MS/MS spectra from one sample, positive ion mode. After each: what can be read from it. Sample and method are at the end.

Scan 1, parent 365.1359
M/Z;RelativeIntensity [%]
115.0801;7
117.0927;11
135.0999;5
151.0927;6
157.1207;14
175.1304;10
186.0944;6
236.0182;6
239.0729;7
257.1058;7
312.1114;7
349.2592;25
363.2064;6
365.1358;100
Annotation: Tentative composition C20H22NaO5+. This ion alone may not settle the call. Retention 2.6 min.

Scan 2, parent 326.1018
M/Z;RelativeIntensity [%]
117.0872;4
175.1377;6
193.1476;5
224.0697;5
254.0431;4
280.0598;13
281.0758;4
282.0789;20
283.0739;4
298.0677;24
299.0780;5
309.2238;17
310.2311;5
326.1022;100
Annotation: Tentative composition C18H16NO5+. Retention 2.6 min.

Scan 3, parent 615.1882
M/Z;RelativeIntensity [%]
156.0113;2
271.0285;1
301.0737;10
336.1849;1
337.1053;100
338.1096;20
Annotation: Unknown. Retention 2.4 min.

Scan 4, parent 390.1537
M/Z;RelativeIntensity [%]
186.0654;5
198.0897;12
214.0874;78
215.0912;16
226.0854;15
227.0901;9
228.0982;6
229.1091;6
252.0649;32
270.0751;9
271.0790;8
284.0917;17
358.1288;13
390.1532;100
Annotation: Likely formula C20H23NO7 ([M+H]+, ion C20H24NO7+). Retention 2.8 min.
Peak formulas, by exact mass: m/z 390.1532 precursor; m/z 358.1288 C19H20NO6+ (loss of CH4O); m/z 284.0917 C16H14NO4+ (loss of C4H10O3); m/z 271.0790 C12H15O7+ (loss of C8H9N); m/z 270.0751 C15H12NO4+ (loss of C5H12O3); m/z 227.0901 C11H15O5+ (loss of C9H9NO2); m/z 226.0854 C14H12NO2+ (loss of C6H12O5); m/z 214.0874 C13H12NO2+ (loss of C7H12O5); m/z 198.0897 C13H12NO+ (loss of C7H12O6)

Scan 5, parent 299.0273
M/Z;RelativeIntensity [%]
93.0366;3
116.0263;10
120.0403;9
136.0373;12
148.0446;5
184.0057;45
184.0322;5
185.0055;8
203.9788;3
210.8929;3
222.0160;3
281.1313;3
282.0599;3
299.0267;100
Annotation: Likely formula C10H10N4O3S2 ([M+H]+, ion C10H11N4O3S2+). Likely class: Benzene and substituted derivatives. Retention 2.7 min.
Ranked candidates for C10H10N4O3S2 [M+H]+: 0.11 Cc1nnc(NS(=O)(=O)c2ccc(NC=O)cc2)s1 (in silico); 0.05 4-[(5-methyl-1,3,4-thiadiazol-2-yl)sulfamoyl]benzamide, Cc1nnc(NS(=O)(=O)c2ccc(C(N)=O)cc2)s1; 0.84 other
Peak formulas, by exact mass: m/z 299.0267 precursor; m/z 222.0160 C9H8N3S2+ (loss of CH3NO3); m/z 203.9788 C6H6NO3S2+ (loss of C4H5N3); m/z 184.0057 C7H6NO3S+ (loss of C3H5N3S); m/z 136.0373 C5H4N4O+•

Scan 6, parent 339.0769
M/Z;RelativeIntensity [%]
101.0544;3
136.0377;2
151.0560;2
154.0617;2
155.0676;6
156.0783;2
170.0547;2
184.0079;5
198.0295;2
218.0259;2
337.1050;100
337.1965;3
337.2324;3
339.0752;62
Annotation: Likely formula C13H14N4O5S ([M+H]+, ion C13H15N4O5S+). Some main peaks are unassigned, so the spectrum may be mixed. Retention 3.5 min.

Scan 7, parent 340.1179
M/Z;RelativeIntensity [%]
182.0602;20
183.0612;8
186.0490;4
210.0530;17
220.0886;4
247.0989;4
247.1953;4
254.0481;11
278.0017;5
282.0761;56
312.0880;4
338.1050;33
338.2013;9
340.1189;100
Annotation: Tentative composition C19H18NO5+. Retention 2.9 min.
Peak formulas, by exact mass: m/z 340.1189 precursor; m/z 312.0880 C17H14NO5+ (loss of C2H4); m/z 282.0761 C16H12NO4+ (loss of C3H6O); m/z 210.0530 C10H10O5+•; m/z 182.0602 C12H8NO+ (loss of C7H10O4)

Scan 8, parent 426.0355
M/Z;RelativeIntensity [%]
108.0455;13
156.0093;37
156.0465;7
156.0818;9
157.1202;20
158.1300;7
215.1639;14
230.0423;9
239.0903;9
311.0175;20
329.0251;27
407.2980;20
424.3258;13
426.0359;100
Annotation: Small ions: 156.0818 C11H10N+, 108.0455 C6H6NO+. Retention 3.6 min.

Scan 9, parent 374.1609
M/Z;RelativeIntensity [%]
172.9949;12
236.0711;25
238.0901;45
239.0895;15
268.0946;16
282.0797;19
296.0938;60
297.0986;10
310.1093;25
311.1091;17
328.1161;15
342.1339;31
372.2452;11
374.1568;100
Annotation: Likely formula C20H23NO6 ([M+H]+, ion C20H24NO6+). Retention 3.0 min.

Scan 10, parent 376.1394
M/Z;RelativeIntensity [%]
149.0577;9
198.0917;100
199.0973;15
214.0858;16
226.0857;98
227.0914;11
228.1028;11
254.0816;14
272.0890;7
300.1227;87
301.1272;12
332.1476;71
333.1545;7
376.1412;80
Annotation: Likely formula C19H21NO7 ([M+H]+, ion C19H22NO7+). Retention 2.7 min.
Peak formulas, by exact mass: m/z 376.1412 precursor; m/z 332.1476 C18H22NO5+ (loss of CO2); m/z 300.1227 C17H18NO4+ (loss of C2H4O3); m/z 254.0816 C15H12NO3+ (loss of C4H10O4); m/z 228.1028 C14H14NO2+ (loss of C5H8O5); m/z 226.0857 C14H12NO2+ (loss of C5H10O5); m/z 214.0858 C13H12NO2+ (loss of C6H10O5); m/z 198.0917 C13H12NO+ (loss of C6H10O6)

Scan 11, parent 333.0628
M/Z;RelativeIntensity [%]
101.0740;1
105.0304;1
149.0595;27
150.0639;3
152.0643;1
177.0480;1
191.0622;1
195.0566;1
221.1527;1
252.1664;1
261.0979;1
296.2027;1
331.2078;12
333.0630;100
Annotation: Likely Sulfadimethoxine, COc1cc(NS(=O)(=O)c2ccc(N)cc2)nc(OC)n1 (C12H14N4O4S, [M+Na]+). This ion alone may not settle the call. Retention 3.5 min.
Peak formulas, by exact mass: m/z 333.0630 precursor; m/z 149.0595 C9H9O2+ (loss of C3H5N4NaO2S)

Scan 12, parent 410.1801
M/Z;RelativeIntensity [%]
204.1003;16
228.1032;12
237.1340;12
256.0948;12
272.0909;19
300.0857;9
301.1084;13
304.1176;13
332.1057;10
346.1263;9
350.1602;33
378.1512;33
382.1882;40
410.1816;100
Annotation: Losses from the precursor: C2H4O2 to 350.1602. Retention 3.7 min.

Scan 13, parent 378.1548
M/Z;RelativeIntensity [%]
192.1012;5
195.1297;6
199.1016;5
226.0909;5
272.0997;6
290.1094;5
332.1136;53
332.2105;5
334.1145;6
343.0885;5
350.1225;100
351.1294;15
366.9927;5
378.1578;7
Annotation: Tentative composition C19H24NO7+. A better scan would help confirm this. Retention 3.3 min.
Peak formulas, by exact mass: m/z 378.1578 precursor; m/z 351.1294 C17H21NO7+•; m/z 350.1225 C17H20NO7+ (loss of C2H4); m/z 332.1136 C17H18NO6+ (loss of C2H6O); m/z 226.0909 C7H16NO7+ (loss of C12H8); m/z 192.1012 C11H14NO2+ (loss of C8H10O5)

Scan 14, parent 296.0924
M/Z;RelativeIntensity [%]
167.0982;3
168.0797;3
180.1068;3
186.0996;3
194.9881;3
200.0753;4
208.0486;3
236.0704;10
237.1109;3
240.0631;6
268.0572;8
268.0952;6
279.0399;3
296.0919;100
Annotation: Tentative composition C17H14NO4+. Retention 2.1 min.

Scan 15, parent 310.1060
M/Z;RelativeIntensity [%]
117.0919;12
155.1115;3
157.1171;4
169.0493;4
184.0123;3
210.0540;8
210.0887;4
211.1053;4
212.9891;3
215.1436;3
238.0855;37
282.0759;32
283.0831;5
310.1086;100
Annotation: Likely formula C18H15NO4 ([M+H]+, ion C18H16NO4+). A better scan would help confirm this. Retention 2.7 min.
Ranked candidates for C18H15NO4 [M+H]+: 0.11 ethyl 4-(1,3-dioxo-4H-isoquinolin-2-yl)benzoate, CCOC(=O)c1ccc(N2C(=O)Cc3ccccc3C2=O)cc1; 0.03 ethyl N-(2-oxo-3-phenylchromen-7-yl)carbamate, CCOC(=O)Nc1ccc2cc(-c3ccccc3)c(=O)oc2c1; 0.86 other
Peak formulas, by exact mass: m/z 310.1086 precursor; m/z 283.0831 C16H13NO4+•; m/z 282.0759 C16H12NO4+ (loss of C2H4); m/z 238.0855 C15H12NO2+ (loss of C3H4O2); m/z 210.0540 C13H8NO2+ (loss of C5H8O2); m/z 169.0493 C8H9O4+ (loss of C10H7N)

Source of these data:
Acquired on: maXis
Preparation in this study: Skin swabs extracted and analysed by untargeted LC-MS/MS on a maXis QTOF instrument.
Run type: pooled QC
Study: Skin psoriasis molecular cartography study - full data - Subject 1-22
Keywords: Skin, Psoriasis
